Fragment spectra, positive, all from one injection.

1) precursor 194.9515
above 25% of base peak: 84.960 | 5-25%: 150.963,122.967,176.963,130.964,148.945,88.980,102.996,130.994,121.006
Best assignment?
Likely inorganic or metal-containing ion. This scan alone may not settle the call. Retention 1250 s.

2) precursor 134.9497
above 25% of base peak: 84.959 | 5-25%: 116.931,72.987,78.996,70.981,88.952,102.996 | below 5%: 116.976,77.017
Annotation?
Likely inorganic or metal-containing ion. Retention 1216 s.

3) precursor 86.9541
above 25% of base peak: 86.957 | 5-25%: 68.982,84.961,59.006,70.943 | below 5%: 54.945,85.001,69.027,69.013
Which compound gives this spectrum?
Likely inorganic or metal-containing ion. Retention 1121 s.

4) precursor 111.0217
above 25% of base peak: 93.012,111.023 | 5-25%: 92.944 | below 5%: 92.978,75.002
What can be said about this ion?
CH7N2O2S+; most likely CH6N2O2S as [M+H]+. No structure assigned. Retention 1251 s.

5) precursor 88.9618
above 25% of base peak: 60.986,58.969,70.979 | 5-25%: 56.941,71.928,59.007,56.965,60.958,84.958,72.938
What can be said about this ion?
Likely inorganic or metal-containing ion. Retention 1317 s.

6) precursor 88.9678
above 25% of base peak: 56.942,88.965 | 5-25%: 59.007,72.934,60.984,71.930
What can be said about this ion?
Likely inorganic or metal-containing ion. Retention 1078 s.

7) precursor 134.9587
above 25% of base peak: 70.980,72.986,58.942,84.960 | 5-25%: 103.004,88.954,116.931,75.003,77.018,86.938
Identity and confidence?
Likely inorganic or metal-containing ion. Retention 1090 s.

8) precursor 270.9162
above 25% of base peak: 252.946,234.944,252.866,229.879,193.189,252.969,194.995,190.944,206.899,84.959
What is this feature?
Likely inorganic or metal-containing ion. This scan alone may not settle the call. Retention 1494 s.

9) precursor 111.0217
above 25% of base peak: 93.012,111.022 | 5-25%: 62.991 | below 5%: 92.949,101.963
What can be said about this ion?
CH7N2O2S+; most likely CH6N2O2S as [M+H]+. No structure assigned. Retention 1315 s.

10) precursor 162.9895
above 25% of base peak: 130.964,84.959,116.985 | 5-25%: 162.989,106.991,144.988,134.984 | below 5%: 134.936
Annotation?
Likely inorganic or metal-containing ion. Retention 1154 s.

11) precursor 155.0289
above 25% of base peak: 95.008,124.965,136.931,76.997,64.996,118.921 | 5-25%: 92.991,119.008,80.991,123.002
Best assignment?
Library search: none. Formula: undetermined. Mass differences fit CH4O to 123.002, 2 H2O to 119.008, C2H4O2 to 95.008. Retention 1286 s.

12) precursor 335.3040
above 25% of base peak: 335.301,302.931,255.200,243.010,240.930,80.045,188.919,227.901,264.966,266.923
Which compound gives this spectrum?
Ion formula probably C19H40N2NaO+. Another ion of the same compound would help confirm this. Much of the strong signal is not assigned to this ion. Retention 1095 s.

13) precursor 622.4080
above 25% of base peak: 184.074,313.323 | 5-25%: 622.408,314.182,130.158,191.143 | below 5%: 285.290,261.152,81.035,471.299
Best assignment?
Tentatively the lipid PC 23:1;O (C31H60NO9P, [M+H]+). Retention 1072 s.
Fragment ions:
  m/z 130.158 C8H20N+
  m/z 191.143 C13H19O+
  m/z 622.408 C31H61NO9P+ precursor

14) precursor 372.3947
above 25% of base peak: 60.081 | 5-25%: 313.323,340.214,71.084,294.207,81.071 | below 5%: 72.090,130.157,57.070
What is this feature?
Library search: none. Ranked ion formulas (unconfirmed): C22H50N3O+ 0.17. Mass differences fit C3H9N to 313.323. Retention 1077 s.

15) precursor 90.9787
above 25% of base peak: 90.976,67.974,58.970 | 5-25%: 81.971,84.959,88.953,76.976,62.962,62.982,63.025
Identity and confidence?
Likely inorganic or metal-containing ion. Retention 1414 s.

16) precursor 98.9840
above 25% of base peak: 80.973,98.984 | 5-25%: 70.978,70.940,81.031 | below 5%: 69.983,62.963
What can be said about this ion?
Likely inorganic or metal-containing ion. Retention 1127 s.

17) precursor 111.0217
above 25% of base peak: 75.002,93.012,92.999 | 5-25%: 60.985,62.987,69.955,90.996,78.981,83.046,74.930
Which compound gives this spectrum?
CH7N2O2S+; most likely CH6N2O2S as [M+H]+. No structure assigned. This scan alone may not settle the call. Retention 1378 s.

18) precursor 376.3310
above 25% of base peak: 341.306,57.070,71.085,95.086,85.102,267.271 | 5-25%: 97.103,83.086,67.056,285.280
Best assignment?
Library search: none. Formula: undetermined. Retention 1079 s.

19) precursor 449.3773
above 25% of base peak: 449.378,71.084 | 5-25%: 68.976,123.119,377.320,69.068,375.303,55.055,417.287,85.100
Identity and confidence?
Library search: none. Formula: undetermined. Retention 1066 s.

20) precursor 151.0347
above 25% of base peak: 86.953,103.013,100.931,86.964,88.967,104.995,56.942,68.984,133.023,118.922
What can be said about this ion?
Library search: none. Formula: undetermined. Mass differences fit H2O to 133.023. Retention 1416 s.

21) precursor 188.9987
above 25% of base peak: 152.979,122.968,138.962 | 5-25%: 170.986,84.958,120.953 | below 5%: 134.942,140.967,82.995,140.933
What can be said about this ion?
Likely metal adduct ion. Retention 1264 s.

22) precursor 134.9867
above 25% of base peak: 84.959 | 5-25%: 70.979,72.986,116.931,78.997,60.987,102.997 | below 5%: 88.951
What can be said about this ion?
Likely inorganic or metal-containing ion. Retention 1470 s.

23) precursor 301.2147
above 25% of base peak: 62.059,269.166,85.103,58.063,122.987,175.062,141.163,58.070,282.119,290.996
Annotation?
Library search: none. Formula: undetermined. Retention 1065 s.

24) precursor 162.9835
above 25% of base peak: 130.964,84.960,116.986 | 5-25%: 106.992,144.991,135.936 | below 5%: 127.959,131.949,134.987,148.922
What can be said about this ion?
Likely inorganic or metal-containing ion. Retention 1489 s.

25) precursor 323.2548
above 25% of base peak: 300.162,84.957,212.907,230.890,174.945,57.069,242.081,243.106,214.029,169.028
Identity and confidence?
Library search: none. Formula: undetermined. Retention 1074 s.

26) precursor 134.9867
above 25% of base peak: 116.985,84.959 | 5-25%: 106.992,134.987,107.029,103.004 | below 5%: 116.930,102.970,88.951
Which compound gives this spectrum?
Likely inorganic or metal-containing ion. Retention 1249 s.

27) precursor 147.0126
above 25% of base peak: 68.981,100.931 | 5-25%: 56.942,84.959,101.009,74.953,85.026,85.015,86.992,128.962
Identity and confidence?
Likely inorganic or metal-containing ion. Retention 1369 s.

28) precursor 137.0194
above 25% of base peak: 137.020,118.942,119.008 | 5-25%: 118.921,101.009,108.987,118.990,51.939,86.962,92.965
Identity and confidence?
Likely inorganic or metal-containing ion. Retention 1213 s.

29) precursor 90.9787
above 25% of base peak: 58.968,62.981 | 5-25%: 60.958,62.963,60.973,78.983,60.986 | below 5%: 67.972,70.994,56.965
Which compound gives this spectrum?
Likely inorganic or metal-containing ion. Retention 1344 s.

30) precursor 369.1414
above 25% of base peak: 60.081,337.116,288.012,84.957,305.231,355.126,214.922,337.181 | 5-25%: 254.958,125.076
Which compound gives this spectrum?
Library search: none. Formula: undetermined. Mass differences fit CH4O to 337.116. Retention 1082 s.

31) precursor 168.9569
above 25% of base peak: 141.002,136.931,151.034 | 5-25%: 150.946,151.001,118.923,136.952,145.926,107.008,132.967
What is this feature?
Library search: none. Formula: undetermined. Mass differences fit H2O to 150.946, CH4O to 136.931. Retention 1175 s.

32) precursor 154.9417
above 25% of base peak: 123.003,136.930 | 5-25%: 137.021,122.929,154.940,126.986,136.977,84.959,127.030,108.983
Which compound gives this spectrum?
Likely inorganic or metal-containing ion. This scan alone may not settle the call. Retention 1239 s.

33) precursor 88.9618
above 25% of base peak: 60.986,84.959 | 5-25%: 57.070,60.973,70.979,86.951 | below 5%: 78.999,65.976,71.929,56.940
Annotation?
Likely inorganic or metal-containing ion. Retention 1404 s.

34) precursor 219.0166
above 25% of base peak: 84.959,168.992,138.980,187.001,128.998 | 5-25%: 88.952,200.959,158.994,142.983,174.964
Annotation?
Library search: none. Formula: undetermined. Mass differences fit C2H4O2 to 158.994. Retention 1099 s.

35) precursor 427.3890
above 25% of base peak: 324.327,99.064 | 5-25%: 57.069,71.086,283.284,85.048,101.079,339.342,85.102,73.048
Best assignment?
C25H51N2O3+; most likely C25H50N2O3 as [M+H]+. No structure assigned. Class: Carboxylic acids and derivatives. Retention 1083 s.
Fragment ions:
  m/z 57.069 C4H9+
  m/z 71.086 C5H11+
  m/z 85.102 C6H13+
  m/z 324.327 C21H42NO+
Chance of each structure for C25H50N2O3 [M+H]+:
  39% carboxymethyl-dimethyl-[3-(octadecanoylamino)propyl]azanium, CCCCCCCCCCCCCCCCCC(=O)NCCC[N+](C)(C)CC(=O)[O-]
  5% CC(C)CCCCCCCCCCCCCCC(=O)NCCC[N+](C)(C)CC(=O)[O-]
  56% not listed

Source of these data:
Source: Mus musculus
MS platform: 6545 Q-TOF LC/MS
Study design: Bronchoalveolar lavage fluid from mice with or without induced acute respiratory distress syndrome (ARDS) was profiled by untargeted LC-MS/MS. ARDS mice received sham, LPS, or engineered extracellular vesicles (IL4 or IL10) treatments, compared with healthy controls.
Treatment: ARDS, LPS
Material: bronchoalveolar lavage fluid
Latitude and longitude as deposited: 40.00 N, 83.02 W
Extract: chloroform-methanol-water (1:3:1)
Health: ARDS
Data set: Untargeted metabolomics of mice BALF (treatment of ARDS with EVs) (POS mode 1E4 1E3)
